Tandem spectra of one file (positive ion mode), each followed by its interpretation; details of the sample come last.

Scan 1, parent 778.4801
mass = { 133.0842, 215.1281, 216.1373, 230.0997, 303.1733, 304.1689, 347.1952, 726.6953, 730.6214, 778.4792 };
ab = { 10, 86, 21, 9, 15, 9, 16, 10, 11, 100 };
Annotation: The ion is C35H72NO17+. This scan alone may not settle the call. tR 4.0 min.
Peaks: 778.4792: C35H72NO17+ precursor; 304.1689: C21H22NO+; 303.1733: C22H23O+; 216.1373: C14H18NO+; 215.1281: C11H19O4+

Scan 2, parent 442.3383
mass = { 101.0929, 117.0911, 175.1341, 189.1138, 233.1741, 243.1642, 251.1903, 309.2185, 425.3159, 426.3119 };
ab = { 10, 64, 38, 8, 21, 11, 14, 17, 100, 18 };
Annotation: Ion formula probably C21H48NO8+. This scan alone may not settle the call. tR 4.0 min.

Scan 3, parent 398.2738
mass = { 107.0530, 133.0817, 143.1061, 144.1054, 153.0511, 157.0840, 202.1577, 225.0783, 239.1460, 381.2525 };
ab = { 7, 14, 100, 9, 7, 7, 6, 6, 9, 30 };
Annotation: Ion formula probably C18H40NO8+. This scan alone may not settle the call. tR 4.1 min.
Structure candidates for C18H36O8 [M+NH4]+, most likely first: 0.07 CC(=O)CCCCOCCOCCOCCOCCOCCOCCO; 0.03 CCCCCC(=O)OCCOCCOCCOCCOCCOCCO; 0.90 not listed
Peaks: 202.1577: C14H20N+; 143.1061: C8H15O2+

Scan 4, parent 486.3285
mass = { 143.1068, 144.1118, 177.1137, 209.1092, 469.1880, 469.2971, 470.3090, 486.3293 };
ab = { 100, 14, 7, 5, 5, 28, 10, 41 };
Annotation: Ion formula probably C22H48NO10+. Another ion of the same compound would help confirm this. tR 4.2 min.
Peaks: 486.3293: C22H48NO10+ precursor; 469.2971: C22H45O10+; 143.1068: C8H15O2+

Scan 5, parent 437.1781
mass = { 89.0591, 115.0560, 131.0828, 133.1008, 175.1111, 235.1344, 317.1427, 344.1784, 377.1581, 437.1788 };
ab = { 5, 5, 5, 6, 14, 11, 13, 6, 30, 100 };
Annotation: The ion is C20H30NaO9+. tR 4.2 min.

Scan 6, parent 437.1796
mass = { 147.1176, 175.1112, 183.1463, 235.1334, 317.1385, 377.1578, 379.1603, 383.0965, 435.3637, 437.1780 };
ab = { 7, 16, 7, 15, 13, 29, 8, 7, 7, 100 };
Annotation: The ion is C20H30NaO9+. This scan alone may not settle the call. tR 4.2 min.

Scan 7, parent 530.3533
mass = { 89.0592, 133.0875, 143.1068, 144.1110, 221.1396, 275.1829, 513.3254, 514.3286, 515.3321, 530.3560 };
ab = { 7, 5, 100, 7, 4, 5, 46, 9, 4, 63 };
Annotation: Tentatively CCCCCC(=O)OCCOCCOCCOCCOCCOCCOCCOCCOCCO (C24H48O11, [M+NH4]+). Class: Fatty Acyls. tR 4.3 min.
Structure candidates for C24H48O11 [M+NH4]+, most likely first: 0.70 CCCCCC(=O)OCCOCCOCCOCCOCCOCCOCCOCCOCCO; 0.30 not listed
Peaks: 530.3560: C24H52NO11+ precursor; 513.3254: C24H49O11+; 143.1068: C8H15O2+; 89.0592: C4H9O2+

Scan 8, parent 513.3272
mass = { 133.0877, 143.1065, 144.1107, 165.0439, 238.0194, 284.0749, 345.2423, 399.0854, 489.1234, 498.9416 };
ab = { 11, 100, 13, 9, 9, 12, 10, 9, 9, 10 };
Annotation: Ion formula probably C24H49O11+. This scan alone may not settle the call. tR 4.3 min.
Peaks: 143.1065: C8H15O2+

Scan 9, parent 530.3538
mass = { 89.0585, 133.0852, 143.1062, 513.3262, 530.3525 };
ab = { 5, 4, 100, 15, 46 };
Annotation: [M+NH4]+ of C24H48O11, probably CCCCCC(=O)OCCOCCOCCOCCOCCOCCOCCOCCOCCO. tR 4.3 min.
Structure candidates for C24H48O11 [M+NH4]+, most likely first: 0.71 CCCCCC(=O)OCCOCCOCCOCCOCCOCCOCCOCCOCCO; 0.29 not listed
Peaks: 530.3525: C24H52NO11+ precursor; 513.3262: C24H49O11+; 143.1062: C8H15O2+ from *CCOC(=O)CCCCC; 133.0852: C6H13O3+ from *CCOCCOCCO; 89.0585: C4H9O2+ from *CCOCCO

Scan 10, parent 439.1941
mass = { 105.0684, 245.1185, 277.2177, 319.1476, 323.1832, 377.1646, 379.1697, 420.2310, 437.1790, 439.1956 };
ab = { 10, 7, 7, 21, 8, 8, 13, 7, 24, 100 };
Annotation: Ion formula probably C20H32NaO9+. This scan alone may not settle the call. tR 4.3 min.

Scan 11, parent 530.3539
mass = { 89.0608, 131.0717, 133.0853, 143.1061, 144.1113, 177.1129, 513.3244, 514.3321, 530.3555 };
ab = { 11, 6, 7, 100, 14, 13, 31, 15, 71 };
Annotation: Tentatively CCCCCC(=O)OCCOCCOCCOCCOCCOCCOCCOCCOCCO (C24H48O11, [M+NH4]+). tR 4.3 min.
Structure candidates for C24H48O11 [M+NH4]+, most likely first: 0.69 CCCCCC(=O)OCCOCCOCCOCCOCCOCCOCCOCCOCCO; 0.31 not listed
Peaks: 530.3555: C24H52NO11+ precursor; 513.3244: C24H49O11+; 177.1129: C8H17O4+; 143.1061: C8H15O2+; 133.0853: C6H13O3+

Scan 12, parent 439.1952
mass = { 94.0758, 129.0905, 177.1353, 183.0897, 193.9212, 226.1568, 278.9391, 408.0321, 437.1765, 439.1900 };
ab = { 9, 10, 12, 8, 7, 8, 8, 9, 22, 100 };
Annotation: Ion formula probably C20H32NaO9+. This scan alone may not settle the call. tR 4.3 min.

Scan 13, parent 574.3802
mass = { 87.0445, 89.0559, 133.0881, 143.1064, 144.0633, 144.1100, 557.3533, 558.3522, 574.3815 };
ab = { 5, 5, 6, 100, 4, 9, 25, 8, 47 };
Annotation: Ion formula probably C26H56NO12+. This scan alone may not settle the call. tR 4.3 min.
Peaks: 574.3815: C26H56NO12+ precursor; 557.3533: C26H53O12+; 143.1064: C8H15O2+; 87.0445: C4H7O2+

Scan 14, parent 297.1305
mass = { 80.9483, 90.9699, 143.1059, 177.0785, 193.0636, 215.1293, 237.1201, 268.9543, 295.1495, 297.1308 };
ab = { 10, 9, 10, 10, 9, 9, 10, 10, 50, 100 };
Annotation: Ion formula probably C13H22NaO6+. This scan alone may not settle the call. tR 4.3 min.

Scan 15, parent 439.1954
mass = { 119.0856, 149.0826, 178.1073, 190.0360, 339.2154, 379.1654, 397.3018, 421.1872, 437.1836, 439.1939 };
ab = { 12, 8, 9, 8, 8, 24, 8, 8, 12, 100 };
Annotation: Ion formula probably C20H32NaO9+. This scan alone may not settle the call. tR 4.3 min.

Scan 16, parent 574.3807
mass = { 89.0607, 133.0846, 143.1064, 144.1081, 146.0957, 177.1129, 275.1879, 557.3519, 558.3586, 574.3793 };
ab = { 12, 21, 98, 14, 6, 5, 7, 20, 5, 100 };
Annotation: Tentatively CCCCCC(=O)OCCOCCOCCOCCOCCOCCOCCOCCOCCOCCO (C26H52O12, [M+NH4]+). Class: Fatty Acyls. tR 4.3 min.
Structure candidates for C26H52O12 [M+NH4]+, most likely first: 0.66 CCCCCC(=O)OCCOCCOCCOCCOCCOCCOCCOCCOCCOCCO; 0.04 CCC(C)(C)C(=O)OCCOCCOCCOCCOCCOCCOCCOCCOCCOCCO; 0.30 not listed
Peaks: 574.3793: C26H56NO12+ precursor; 557.3519: C26H53O12+; 177.1129: C8H17O4+; 143.1064: C8H15O2+

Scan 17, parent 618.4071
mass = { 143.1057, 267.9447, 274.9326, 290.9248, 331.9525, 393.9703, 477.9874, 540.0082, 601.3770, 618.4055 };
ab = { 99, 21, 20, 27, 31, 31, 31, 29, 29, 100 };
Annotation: The ion is C28H60NO13+. This scan alone may not settle the call. tR 4.3 min.

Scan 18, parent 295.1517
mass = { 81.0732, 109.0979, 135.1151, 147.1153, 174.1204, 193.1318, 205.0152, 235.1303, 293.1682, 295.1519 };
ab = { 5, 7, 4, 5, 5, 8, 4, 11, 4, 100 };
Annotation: Ion formula probably C14H24NaO5+. This scan alone may not settle the call. tR 4.3 min.

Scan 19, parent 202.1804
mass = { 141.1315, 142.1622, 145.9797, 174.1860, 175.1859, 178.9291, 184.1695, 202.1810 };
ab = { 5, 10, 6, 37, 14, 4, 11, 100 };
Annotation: The ion is C11H24NO2+. This scan alone may not settle the call. tR 4.3 min.

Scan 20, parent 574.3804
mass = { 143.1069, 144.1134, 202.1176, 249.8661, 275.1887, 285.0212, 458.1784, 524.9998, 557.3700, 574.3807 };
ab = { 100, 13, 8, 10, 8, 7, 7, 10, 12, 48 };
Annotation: Likely formula C26H52O12 ([M+NH4]+, ion C26H56NO12+). This scan alone may not settle the call. tR 4.3 min.
Peaks: 574.3807: C26H56NO12+ precursor; 143.1069: C8H15O2+

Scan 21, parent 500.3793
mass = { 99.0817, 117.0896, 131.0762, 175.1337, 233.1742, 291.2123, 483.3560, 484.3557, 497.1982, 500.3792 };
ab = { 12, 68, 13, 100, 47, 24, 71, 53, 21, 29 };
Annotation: Ion formula probably C24H54NO9+. tR 4.4 min.

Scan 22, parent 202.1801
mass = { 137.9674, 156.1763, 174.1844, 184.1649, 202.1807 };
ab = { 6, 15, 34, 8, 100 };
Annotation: Likely formula C11H23NO2 ([M+H]+, ion C11H24NO2+). This scan alone may not settle the call. tR 4.4 min.
Peaks: 202.1807: C11H24NO2+ precursor; 174.1844: C10H24NO+

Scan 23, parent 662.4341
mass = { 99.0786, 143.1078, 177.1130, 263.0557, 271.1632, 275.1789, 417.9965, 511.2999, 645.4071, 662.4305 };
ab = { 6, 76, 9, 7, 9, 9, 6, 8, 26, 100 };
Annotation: The ion is C30H64NO14+. This scan alone may not settle the call. tR 4.4 min.

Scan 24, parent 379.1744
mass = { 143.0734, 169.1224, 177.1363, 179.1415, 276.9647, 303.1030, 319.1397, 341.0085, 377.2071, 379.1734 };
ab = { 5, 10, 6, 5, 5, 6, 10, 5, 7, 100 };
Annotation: Ion formula probably C18H28NaO7+. This scan alone may not settle the call. tR 4.5 min.

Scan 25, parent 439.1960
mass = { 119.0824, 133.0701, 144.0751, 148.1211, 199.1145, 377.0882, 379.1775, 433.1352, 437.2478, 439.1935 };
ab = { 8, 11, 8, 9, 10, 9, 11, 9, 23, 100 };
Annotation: Ion formula probably C20H32NaO9+. This scan alone may not settle the call. tR 4.5 min.

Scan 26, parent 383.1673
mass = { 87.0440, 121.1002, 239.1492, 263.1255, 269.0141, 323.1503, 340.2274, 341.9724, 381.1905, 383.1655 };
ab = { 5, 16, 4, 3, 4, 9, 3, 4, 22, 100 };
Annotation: Ion formula probably C17H28NaO8+. This scan alone may not settle the call. tR 4.6 min.

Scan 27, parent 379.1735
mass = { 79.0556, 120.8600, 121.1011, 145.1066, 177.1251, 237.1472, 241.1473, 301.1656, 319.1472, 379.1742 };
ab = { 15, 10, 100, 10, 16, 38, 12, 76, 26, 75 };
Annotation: Ion formula probably C20H27O7+. This scan alone may not settle the call. tR 4.6 min.

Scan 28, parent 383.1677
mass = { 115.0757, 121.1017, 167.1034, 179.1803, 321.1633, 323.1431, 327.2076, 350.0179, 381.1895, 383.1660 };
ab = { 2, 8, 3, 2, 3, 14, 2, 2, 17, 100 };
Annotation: Ion formula probably C17H28NaO8+. This scan alone may not settle the call. tR 4.6 min.

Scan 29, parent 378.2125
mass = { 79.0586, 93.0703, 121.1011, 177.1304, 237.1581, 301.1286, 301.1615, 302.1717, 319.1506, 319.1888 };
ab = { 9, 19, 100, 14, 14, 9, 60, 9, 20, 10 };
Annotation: Ion formula probably C17H32NO8+. tR 4.6 min.
Structure candidates for C17H28O8 [M+NH4]+, most likely first: 0.14 C=CC(C)(CCC=C(C)C(=O)OC)OC1OC(CO)C(O)C(O)C1O; 0.03 COC(=O)CC(OC1OC(COC(C)=O)C(C)C(C)C1C)C(=O)OC; 0.83 not listed
Peaks: 301.1286: C14H21O7+; 121.1011: C9H13+; 93.0703: C7H9+

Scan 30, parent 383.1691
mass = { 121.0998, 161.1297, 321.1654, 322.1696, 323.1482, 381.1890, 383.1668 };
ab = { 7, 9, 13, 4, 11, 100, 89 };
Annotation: Likely formula C17H28O8 ([M+Na]+, ion C17H28NaO8+). tR 4.6 min.

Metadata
Source: Homo sapiens
Acquired on: maXis impact HD
Extract: 90% ethanol-water
Material: stool (fecal swab)
Method: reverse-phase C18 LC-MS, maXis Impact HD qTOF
Dataset: American Gut Phase 1 - Metabolomics
Keywords: human, stool, fecal, metabolome
